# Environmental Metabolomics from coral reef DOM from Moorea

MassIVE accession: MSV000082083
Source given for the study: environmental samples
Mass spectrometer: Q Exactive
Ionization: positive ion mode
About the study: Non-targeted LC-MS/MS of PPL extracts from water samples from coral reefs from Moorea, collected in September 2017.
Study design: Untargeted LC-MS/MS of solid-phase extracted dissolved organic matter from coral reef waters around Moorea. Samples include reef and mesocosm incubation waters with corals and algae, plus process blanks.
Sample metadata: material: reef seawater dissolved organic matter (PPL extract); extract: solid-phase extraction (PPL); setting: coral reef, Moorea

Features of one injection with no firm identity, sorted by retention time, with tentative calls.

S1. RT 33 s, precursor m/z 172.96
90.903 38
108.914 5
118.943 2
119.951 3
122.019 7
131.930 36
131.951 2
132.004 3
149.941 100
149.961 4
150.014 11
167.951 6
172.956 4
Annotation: Reads as inorganic or metal-containing ion.

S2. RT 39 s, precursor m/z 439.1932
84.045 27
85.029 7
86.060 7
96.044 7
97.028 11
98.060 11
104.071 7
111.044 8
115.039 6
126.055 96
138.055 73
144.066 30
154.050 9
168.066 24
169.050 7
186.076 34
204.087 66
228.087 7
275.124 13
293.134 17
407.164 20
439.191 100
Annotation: Low-mass fragments fit 169.050 C8H9O4+, 168.066 C8H10NO3+, 154.050 C7H8NO3+, 144.066 C6H10NO3+, 138.055 C7H8NO2+, 126.055 C6H8NO2+, 115.039 C5H7O3+, 111.044 C6H7O2+, 104.071 C4H10NO2+, 98.060 C5H8NO+, 97.028 C5H5O2+, 96.044 C5H6NO+, 86.060 C4H8NO+, 85.029 C4H5O2+, 84.045 C4H6NO+. No confident formula. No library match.

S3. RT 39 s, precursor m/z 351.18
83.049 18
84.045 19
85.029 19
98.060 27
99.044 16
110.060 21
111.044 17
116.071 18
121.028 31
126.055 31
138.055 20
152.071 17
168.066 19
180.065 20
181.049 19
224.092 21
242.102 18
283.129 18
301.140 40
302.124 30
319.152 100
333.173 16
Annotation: Low-mass fragments fit 152.071 C8H10NO2+, 138.055 C7H8NO2+, 126.055 C6H8NO2+, 116.071 C5H10NO2+, 111.044 C6H7O2+, 110.060 C6H8NO+, 99.044 C5H7O2+, 98.060 C5H8NO+, 85.029 C4H5O2+, 84.045 C4H6NO+, 83.049 C5H7O+. No confident formula. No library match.

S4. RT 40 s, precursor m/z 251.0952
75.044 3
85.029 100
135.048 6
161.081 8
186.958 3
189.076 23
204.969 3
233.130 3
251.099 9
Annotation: Low-mass fragments fit 161.081 C7H13O4+, 85.029 C4H5O2+. No confident formula. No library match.

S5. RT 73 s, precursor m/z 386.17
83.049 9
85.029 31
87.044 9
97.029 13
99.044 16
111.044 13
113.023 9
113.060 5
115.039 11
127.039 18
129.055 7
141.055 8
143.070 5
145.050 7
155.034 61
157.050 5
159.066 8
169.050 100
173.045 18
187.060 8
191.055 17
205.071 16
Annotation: Low-mass fragments fit 173.045 C7H9O5+, 169.050 C8H9O4+, 159.066 C7H11O4+, 155.034 C7H7O4+, 145.050 C6H9O4+, 143.070 C7H11O3+, 141.055 C7H9O3+, 129.055 C6H9O3+, 127.039 C6H7O3+, 115.039 C5H7O3+, 113.060 C6H9O2+, 113.023 C5H5O3+, 111.044 C6H7O2+, 99.044 C5H7O2+, 97.029 C5H5O2+, 87.044 C4H7O2+, 85.029 C4H5O2+, 83.049 C5H7O+. No confident formula. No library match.

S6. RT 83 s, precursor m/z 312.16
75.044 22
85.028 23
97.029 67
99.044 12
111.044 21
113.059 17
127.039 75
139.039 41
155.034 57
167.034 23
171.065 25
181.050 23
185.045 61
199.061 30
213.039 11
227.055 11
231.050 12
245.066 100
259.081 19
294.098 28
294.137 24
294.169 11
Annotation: Low-mass fragments fit 139.039 C7H7O3+, 127.039 C6H7O3+, 113.059 C6H9O2+, 111.044 C6H7O2+, 99.044 C5H7O2+, 97.029 C5H5O2+, 85.028 C4H5O2+, 75.044 C3H7O2+. No confident formula. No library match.

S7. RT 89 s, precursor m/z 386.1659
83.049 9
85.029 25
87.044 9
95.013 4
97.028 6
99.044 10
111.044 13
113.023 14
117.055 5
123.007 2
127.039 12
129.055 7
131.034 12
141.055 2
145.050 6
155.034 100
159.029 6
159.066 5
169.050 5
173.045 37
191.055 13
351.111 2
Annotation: Low-mass fragments fit 173.045 C7H9O5+, 159.029 C6H7O5+, 155.034 C7H7O4+, 145.050 C6H9O4+, 131.034 C5H7O4+, 129.055 C6H9O3+, 127.039 C6H7O3+, 113.023 C5H5O3+, 111.044 C6H7O2+, 99.044 C5H7O2+, 97.028 C5H5O2+, 87.044 C4H7O2+, 85.029 C4H5O2+, 83.049 C5H7O+. No confident formula. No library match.

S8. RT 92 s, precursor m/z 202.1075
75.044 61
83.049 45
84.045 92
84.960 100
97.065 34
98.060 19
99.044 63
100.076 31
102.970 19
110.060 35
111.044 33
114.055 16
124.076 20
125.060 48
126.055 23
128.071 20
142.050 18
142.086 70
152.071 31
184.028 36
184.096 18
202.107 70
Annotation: Low-mass fragments fit 142.086 C7H12NO2+, 142.050 C6H8NO3+, 128.071 C6H10NO2+, 126.055 C6H8NO2+, 125.060 C7H9O2+, 124.076 C7H10NO+, 114.055 C5H8NO2+, 111.044 C6H7O2+, 110.060 C6H8NO+, 100.076 C5H10NO+, 99.044 C5H7O2+, 98.060 C5H8NO+, 97.065 C6H9O+, 84.045 C4H6NO+, 83.049 C5H7O+, 75.044 C3H7O2+. No confident formula. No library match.

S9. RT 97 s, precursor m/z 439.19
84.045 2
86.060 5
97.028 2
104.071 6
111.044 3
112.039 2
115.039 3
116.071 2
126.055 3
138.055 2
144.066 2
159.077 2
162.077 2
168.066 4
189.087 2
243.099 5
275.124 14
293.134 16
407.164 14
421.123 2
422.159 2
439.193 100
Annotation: Low-mass fragments fit 168.066 C8H10NO3+, 138.055 C7H8NO2+, 126.055 C6H8NO2+, 116.071 C5H10NO2+, 115.039 C5H7O3+, 112.039 C5H6NO2+, 111.044 C6H7O2+, 104.071 C4H10NO2+, 97.028 C5H5O2+, 86.060 C4H8NO+, 84.045 C4H6NO+. No confident formula. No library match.

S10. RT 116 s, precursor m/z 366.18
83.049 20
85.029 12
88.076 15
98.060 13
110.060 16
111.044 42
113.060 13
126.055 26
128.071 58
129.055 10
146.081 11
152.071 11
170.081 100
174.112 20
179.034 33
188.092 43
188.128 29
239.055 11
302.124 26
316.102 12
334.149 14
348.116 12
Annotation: Low-mass fragments fit 174.112 C8H16NO3+, 170.081 C8H12NO3+, 152.071 C8H10NO2+, 146.081 C6H12NO3+, 129.055 C6H9O3+, 128.071 C6H10NO2+, 126.055 C6H8NO2+, 113.060 C6H9O2+, 111.044 C6H7O2+, 110.060 C6H8NO+, 98.060 C5H8NO+, 88.076 C4H10NO+, 85.029 C4H5O2+, 83.049 C5H7O+. No confident formula. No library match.

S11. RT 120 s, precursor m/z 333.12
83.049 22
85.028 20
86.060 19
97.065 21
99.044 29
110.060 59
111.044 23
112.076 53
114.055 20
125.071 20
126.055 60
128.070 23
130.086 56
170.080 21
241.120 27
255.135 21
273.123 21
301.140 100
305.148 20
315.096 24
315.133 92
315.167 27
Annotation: Low-mass fragments fit 130.086 C6H12NO2+, 128.070 C6H10NO2+, 126.055 C6H8NO2+, 125.071 C6H9N2O+, 114.055 C5H8NO2+, 112.076 C6H10NO+, 111.044 C6H7O2+, 99.044 C5H7O2+, 97.065 C6H9O+, 86.060 C4H8NO+, 85.028 C4H5O2+, 83.049 C5H7O+. No confident formula. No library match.

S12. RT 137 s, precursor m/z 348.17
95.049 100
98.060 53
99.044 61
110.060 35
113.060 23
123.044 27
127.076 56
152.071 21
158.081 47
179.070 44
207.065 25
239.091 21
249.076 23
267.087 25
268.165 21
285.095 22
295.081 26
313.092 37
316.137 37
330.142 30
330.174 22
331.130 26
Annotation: Low-mass fragments fit 158.081 C7H12NO3+, 152.071 C8H10NO2+, 127.076 C7H11O2+, 123.044 C7H7O2+, 113.060 C6H9O2+, 110.060 C6H8NO+, 99.044 C5H7O2+, 98.060 C5H8NO+, 95.049 C6H7O+. No confident formula. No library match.

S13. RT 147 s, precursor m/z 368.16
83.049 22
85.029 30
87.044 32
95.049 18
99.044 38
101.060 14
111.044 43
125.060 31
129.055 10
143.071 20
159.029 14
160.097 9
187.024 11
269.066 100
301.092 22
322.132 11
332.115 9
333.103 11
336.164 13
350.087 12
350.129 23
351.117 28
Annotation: Low-mass fragments fit 160.097 C7H14NO3+, 159.029 C6H7O5+, 143.071 C7H11O3+, 129.055 C6H9O3+, 125.060 C7H9O2+, 111.044 C6H7O2+, 101.060 C5H9O2+, 99.044 C5H7O2+, 95.049 C6H7O+, 87.044 C4H7O2+, 85.029 C4H5O2+, 83.049 C5H7O+. No confident formula. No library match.

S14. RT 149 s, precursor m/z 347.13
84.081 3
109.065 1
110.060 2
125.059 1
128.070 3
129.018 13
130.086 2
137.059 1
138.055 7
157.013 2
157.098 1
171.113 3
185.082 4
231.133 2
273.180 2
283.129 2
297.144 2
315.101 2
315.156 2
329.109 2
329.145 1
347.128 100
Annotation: Low-mass fragments fit 138.055 C7H8NO2+, 129.018 C5H5O4+, 109.065 C7H9O+, 84.081 C5H10N+. No confident formula. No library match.

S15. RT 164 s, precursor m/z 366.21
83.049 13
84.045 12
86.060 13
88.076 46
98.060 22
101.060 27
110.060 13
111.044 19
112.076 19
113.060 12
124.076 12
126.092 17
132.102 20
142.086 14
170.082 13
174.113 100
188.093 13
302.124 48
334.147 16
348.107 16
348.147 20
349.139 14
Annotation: Low-mass fragments fit 174.113 C8H16NO3+, 142.086 C7H12NO2+, 132.102 C6H14NO2+, 126.092 C7H12NO+, 124.076 C7H10NO+, 113.060 C6H9O2+, 112.076 C6H10NO+, 111.044 C6H7O2+, 110.060 C6H8NO+, 101.060 C5H9O2+, 98.060 C5H8NO+, 88.076 C4H10NO+, 86.060 C4H8NO+, 84.045 C4H6NO+, 83.049 C5H7O+. No confident formula. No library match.

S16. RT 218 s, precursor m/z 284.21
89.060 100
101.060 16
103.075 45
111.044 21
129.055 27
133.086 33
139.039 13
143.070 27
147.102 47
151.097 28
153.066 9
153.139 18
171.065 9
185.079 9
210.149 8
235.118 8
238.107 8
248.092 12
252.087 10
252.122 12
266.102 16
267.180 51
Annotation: Low-mass fragments fit 153.139 C9H17N2+, 153.066 C7H9N2O2+. No confident formula. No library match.

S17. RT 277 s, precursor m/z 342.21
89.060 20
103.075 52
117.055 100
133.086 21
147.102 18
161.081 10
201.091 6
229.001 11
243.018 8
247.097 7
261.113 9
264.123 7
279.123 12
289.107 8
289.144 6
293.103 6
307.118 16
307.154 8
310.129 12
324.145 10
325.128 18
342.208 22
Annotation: Low-mass fragments fit 147.102 C7H15O3+, 133.086 C6H13O3+, 117.055 C5H9O3+, 103.075 C5H11O2+, 89.060 C4H9O2+. No confident formula. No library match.

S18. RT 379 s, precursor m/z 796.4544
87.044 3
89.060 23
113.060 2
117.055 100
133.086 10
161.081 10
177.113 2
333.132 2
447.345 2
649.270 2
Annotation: Low-mass fragments fit 161.081 C7H13O4+, 133.086 C6H13O3+, 117.055 C5H9O3+, 89.060 C4H9O2+. No confident formula. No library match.

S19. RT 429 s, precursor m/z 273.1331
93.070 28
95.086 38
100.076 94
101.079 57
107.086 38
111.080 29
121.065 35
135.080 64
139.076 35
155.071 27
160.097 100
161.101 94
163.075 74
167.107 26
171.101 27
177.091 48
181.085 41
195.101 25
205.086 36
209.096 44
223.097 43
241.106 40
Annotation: Low-mass fragments fit 167.107 C10H15O2+, 155.071 C8H11O3+, 139.076 C8H11O2+, 135.080 C9H11O+, 121.065 C8H9O+, 111.080 C7H11O+, 107.086 C8H11+, 100.076 C5H10NO+, 95.086 C7H11+, 93.070 C7H9+. No confident formula. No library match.

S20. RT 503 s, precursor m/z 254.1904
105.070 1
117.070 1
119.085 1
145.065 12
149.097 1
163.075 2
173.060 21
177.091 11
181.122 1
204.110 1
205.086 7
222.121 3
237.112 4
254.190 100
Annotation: Low-mass fragments fit 119.085 C9H11+, 117.070 C9H9+. No confident formula. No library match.

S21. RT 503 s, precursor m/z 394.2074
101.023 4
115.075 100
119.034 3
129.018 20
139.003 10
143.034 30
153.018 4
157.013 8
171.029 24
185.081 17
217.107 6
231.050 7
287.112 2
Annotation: Low-mass fragments fit 171.029 C7H7O5+, 157.013 C6H5O5+, 143.034 C6H7O4+, 129.018 C5H5O4+, 115.075 C6H11O2+. No confident formula. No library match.

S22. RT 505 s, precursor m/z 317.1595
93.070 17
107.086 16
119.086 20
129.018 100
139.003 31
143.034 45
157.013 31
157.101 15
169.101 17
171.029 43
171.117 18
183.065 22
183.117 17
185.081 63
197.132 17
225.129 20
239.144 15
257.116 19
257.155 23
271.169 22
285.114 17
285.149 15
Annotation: Low-mass fragments fit 171.029 C7H7O5+, 157.013 C6H5O5+, 143.034 C6H7O4+, 129.018 C5H5O4+, 119.086 C9H11+, 107.086 C8H11+, 93.070 C7H9+. No confident formula. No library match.
